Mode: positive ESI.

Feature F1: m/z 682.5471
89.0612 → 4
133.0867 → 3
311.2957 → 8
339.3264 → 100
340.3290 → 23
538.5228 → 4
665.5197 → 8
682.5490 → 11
C36H76NO10+; most likely C36H72O10 as [M+NH4]+. No structure assigned. Confidence 0.86. Elutes at 7.5 min.
Peak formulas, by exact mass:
m/z 682.5490 precursor
m/z 665.5197 C36H73O10+
m/z 339.3264 C22H43O2+
m/z 311.2957 C20H39O2+
Structure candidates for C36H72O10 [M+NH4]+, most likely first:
CCCCCCCCCCCCCCCCCCCC(=O)OCCOCCOCCOCCOCCOCCOCCOCCO (in silico) 0.18
CCCCCCCCC=CCCCCCCCCOCCOCCOCCOCCOCCOCCOCCOCCOCCO 0.05
other 0.77

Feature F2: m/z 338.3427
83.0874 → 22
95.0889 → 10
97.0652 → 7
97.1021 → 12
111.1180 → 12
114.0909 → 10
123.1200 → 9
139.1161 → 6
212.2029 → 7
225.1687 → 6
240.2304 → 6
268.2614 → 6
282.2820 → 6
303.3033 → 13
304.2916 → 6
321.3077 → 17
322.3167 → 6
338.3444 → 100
Ion formula C22H44NO+; adduct and structure open. This scan alone may not settle the call. Elutes at 7.5 min.

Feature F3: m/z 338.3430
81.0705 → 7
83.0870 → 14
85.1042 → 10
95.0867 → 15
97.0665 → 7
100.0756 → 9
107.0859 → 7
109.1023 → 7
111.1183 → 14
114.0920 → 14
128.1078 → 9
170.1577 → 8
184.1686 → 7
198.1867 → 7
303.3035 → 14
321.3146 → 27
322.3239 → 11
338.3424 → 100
Likely the lipid FA 22:1 amide (C22H43NO, [M+H]+). Confidence 0.77. Elutes at 7.5 min.
Peak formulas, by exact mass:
m/z 338.3424 precursor
m/z 321.3146 C22H41O+
m/z 303.3035 C22H39+
m/z 198.1867 C12H24NO+
m/z 128.1078 C7H14NO+
m/z 114.0920 C6H12NO+
m/z 109.1023 C8H13+
m/z 107.0859 C8H11+
m/z 100.0756 C5H10NO+
m/z 95.0867 C7H11+
m/z 81.0705 C6H9+

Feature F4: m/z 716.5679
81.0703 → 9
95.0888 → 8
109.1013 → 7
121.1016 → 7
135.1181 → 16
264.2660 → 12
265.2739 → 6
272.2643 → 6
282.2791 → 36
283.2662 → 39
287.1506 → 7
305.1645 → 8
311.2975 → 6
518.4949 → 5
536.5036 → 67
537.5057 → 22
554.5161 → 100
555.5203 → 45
C40H78NO9+; most likely C40H79NO10 as [M+H-H2O]+. No structure assigned. Confidence 0.88. Elutes at 7.6 min.
Peak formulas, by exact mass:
m/z 554.5161 C34H68NO4+
m/z 536.5036 C34H66NO3+
m/z 518.4949 C34H64NO2+
m/z 287.1506 C14H23O6+
m/z 282.2791 C18H36NO+
m/z 135.1181 C10H15+
m/z 121.1016 C9H13+
m/z 109.1013 C8H13+
m/z 81.0703 C6H9+

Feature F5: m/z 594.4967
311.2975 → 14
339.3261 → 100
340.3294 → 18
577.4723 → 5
C32H68NO8+; most likely C32H64O8 as [M+NH4]+. No structure assigned. Much of the strong signal is not assigned to this ion. Elutes at 7.6 min.

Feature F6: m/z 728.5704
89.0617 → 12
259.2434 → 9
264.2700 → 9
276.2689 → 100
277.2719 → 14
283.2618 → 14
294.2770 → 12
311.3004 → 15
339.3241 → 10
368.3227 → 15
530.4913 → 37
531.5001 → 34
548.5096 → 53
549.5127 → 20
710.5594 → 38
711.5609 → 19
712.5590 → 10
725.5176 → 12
Likely the lipid HexCer 35:2;O3 (C41H77NO9, [M+H]+). This scan alone may not settle the call. Confidence 0.89. Elutes at 7.6 min.
Peak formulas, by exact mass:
m/z 710.5594 C41H76NO8+
m/z 531.5001 C32H67O5+
m/z 276.2689 C19H34N+
m/z 264.2700 C18H34N+
m/z 259.2434 C19H31+

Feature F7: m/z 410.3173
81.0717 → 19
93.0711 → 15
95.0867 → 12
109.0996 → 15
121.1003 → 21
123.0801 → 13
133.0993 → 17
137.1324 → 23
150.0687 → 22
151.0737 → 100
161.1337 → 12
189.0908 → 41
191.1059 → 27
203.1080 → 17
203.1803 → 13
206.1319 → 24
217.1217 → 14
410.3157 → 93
Small ions: 161.1337 C12H17+, 137.1324 C10H17+, 95.0867 C7H11+, 93.0711 C7H9+. Elutes at 7.8 min.

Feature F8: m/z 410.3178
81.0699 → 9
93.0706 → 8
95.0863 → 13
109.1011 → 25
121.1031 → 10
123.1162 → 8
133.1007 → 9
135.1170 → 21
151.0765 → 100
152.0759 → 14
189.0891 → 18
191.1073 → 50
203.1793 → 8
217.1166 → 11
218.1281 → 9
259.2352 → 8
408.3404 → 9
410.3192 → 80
Small ions: 135.1170 C10H15+, 133.1007 C10H13+, 109.1011 C8H13+, 95.0863 C7H11+, 93.0706 C7H9+, 81.0699 C6H9+. Elutes at 7.8 min.

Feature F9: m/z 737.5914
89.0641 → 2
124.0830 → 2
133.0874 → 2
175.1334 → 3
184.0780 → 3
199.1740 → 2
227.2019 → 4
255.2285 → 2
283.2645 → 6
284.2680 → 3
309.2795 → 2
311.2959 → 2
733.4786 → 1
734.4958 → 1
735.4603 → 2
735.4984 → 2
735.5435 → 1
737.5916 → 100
Best ion formula, uncertain: C44H81O8+. Elutes at 7.8 min.

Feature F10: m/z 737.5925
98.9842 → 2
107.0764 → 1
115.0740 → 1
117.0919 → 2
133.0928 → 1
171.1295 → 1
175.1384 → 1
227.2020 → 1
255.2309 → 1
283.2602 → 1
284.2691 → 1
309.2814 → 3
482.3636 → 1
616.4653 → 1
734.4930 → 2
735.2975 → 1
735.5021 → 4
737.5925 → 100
Best ion formula, uncertain: C44H81O8+. This scan alone may not settle the call. Elutes at 7.8 min.

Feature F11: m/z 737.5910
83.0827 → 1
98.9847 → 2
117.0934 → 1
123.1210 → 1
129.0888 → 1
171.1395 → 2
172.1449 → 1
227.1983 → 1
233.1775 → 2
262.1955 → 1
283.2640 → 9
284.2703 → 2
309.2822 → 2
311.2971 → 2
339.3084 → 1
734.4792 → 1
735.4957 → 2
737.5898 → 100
Best ion formula, uncertain: C44H81O8+. This scan alone may not settle the call. Elutes at 7.9 min.

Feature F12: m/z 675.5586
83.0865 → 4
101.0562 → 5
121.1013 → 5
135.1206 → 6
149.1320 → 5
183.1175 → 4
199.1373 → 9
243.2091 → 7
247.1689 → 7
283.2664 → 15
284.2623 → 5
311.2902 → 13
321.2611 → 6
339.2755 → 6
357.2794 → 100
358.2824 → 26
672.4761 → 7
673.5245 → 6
Best ion formula, uncertain: C42H75O6+. This scan alone may not settle the call. Confidence 0.75. Elutes at 7.9 min.
Peak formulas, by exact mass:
m/z 357.2794 C24H37O2+
m/z 247.1689 C16H23O2+
m/z 183.1175 C14H15+
m/z 149.1320 C11H17+
m/z 121.1013 C9H13+
m/z 83.0865 C6H11+

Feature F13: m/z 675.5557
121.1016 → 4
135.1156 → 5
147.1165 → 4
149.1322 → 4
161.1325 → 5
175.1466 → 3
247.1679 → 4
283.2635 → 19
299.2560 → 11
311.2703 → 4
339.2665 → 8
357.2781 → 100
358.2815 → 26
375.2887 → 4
C42H75O6+; most likely C42H74O6 as [M+H]+. No structure assigned. Confidence 0.88. Elutes at 7.9 min.
Peak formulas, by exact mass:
m/z 357.2781 C24H37O2+
m/z 283.2635 C18H35O2+
m/z 161.1325 C12H17+
m/z 147.1165 C11H15+
Structure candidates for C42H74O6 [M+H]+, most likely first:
CCCCCCC(O)CCCCCCCCCCC(=O)OC1CCC2(C)C(CCC3C2CC(O)C2(C)C(C(C)CCC(=O)O)CCC32)C1 (in silico) 0.08
CCCCCCC(O)CCCCCCCCCCC(=O)OC1CCC2(C)C(C1)CC(O)C1C2CCC2(C)C(C(C)CCC(=O)O)CCC12 (in silico) 0.06
other 0.86

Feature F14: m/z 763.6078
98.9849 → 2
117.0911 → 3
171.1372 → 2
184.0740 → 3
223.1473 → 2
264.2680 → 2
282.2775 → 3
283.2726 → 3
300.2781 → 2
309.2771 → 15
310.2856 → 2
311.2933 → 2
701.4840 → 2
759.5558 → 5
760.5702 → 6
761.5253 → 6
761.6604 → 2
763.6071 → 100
Best ion formula, uncertain: C44H84NaO8+. This scan alone may not settle the call. Elutes at 7.9 min.

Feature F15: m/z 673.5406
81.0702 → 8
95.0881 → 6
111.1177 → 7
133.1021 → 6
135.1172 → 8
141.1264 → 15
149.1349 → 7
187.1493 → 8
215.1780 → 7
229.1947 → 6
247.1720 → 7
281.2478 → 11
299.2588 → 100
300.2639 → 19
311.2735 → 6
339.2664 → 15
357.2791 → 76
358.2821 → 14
Tentatively CCCCCCCCC=CCCCCCCCC(=O)OC1CCC2(C)C(C1)CC(O)C1C2CC(O)C2(C)C(C(C)CCC(=O)O)CCC12 or a related isomer (C42H72O6, [M+H]+). Confidence 0.58. Elutes at 8.0 min.
Peak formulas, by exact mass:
m/z 357.2791 C24H37O2+
m/z 311.2735 C23H35+
m/z 299.2588 C18H35O3+
m/z 281.2478 C18H33O2+
m/z 229.1947 C17H25+
m/z 187.1493 C14H19+
m/z 135.1172 C10H15+
m/z 133.1021 C10H13+
m/z 111.1177 C8H15+
m/z 81.0702 C6H9+

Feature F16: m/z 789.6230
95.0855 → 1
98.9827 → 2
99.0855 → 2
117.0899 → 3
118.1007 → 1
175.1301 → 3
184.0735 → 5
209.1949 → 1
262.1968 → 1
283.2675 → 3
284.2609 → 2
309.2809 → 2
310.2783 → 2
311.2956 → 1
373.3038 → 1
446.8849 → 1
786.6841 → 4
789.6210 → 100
Small ions: 95.0855 C7H11+. Elutes at 8.0 min.

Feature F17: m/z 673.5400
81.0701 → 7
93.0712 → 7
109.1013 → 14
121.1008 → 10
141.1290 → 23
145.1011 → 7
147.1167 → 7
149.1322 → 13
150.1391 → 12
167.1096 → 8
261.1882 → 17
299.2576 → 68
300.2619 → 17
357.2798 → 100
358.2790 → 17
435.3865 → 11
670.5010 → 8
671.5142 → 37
Best ion formula, uncertain: C42H73O6+. Confidence 0.61. Elutes at 8.0 min.
Peak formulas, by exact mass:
m/z 435.3865 C28H51O3+
m/z 357.2798 C24H37O2+
m/z 299.2576 C18H35O3+
m/z 149.1322 C11H17+
m/z 147.1167 C11H15+
m/z 145.1011 C11H13+
m/z 121.1008 C9H13+
m/z 109.1013 C8H13+
m/z 81.0701 C6H9+

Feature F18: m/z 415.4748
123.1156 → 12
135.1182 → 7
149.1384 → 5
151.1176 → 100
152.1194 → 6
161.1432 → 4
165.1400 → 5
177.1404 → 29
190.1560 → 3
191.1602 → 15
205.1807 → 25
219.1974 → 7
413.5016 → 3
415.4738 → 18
Small ions: 165.1400 C10H17N2+, 135.1182 C10H15+. Elutes at 8.2 min.

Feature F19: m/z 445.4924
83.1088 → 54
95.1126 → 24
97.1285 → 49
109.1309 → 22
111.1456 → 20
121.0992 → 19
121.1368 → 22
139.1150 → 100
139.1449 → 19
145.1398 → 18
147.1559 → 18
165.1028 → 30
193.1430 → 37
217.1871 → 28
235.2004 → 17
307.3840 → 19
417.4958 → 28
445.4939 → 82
No confident match or formula. Elutes at 8.3 min.

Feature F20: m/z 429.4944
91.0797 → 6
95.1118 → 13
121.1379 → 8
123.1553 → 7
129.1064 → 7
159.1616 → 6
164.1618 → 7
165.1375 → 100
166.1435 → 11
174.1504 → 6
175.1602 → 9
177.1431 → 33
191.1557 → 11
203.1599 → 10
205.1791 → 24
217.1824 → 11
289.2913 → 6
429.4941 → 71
Small ions: 174.1504 C9H20NO2+, 159.1616 C7H19N4+. Elutes at 8.3 min.

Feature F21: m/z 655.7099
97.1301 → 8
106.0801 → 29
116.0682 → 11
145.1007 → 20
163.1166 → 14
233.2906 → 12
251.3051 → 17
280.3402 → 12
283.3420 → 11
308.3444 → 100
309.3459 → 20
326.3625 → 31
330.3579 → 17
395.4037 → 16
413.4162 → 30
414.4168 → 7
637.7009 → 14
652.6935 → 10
Precursor loses H2O to 637.7009. Elutes at 8.4 min.

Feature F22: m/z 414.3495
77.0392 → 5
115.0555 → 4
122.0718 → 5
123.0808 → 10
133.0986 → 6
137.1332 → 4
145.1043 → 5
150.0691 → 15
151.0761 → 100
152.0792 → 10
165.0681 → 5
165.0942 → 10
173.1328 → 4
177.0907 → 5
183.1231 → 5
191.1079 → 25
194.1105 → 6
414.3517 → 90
Ranked ion formulas (unconfirmed): C24H49NO2P+ (score 0.10, explains 66%). Elutes at 8.4 min.

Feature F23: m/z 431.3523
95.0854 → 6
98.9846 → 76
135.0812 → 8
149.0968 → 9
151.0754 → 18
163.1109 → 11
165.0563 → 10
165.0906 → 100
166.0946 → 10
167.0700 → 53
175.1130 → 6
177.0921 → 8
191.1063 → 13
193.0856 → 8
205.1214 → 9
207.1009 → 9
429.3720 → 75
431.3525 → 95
Best ion formula, uncertain: C28H47O3+. This scan alone may not settle the call. Confidence 0.75. Elutes at 8.4 min.
Peak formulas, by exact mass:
m/z 431.3525 precursor
m/z 207.1009 C12H15O3+
m/z 193.0856 C11H13O3+
m/z 191.1063 C12H15O2+
m/z 177.0921 C11H13O2+
m/z 175.1130 C12H15O+
m/z 167.0700 C9H11O3+
m/z 165.0906 C10H13O2+
m/z 151.0754 C9H11O2+
m/z 149.0968 C10H13O+
m/z 135.0812 C9H11O+
m/z 95.0854 C7H11+

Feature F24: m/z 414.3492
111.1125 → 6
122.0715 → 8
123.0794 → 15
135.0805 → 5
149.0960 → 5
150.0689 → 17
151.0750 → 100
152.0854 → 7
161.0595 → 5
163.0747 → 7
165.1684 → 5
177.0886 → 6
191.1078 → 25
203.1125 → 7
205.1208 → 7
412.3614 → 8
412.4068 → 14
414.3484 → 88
Ranked ion formulas (unconfirmed): C24H49NO2P+ (score 0.10, explains 49%). Elutes at 8.4 min.

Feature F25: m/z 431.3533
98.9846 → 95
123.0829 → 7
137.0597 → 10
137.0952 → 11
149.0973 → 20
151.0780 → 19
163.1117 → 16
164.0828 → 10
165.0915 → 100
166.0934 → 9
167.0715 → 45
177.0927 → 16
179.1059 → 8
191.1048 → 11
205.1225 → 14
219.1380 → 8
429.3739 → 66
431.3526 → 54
Best ion formula, uncertain: C28H47O3+. This scan alone may not settle the call. Elutes at 8.5 min.

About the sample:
Organism: Homo sapiens
MS platform: maXis
Method: RP C18 LC-MS/MS positive, maXis qTOF
Material: feces (swab extract)
Extract: 90% ethanol
Dataset: AMG 500 antibiotics 09222016
Accession: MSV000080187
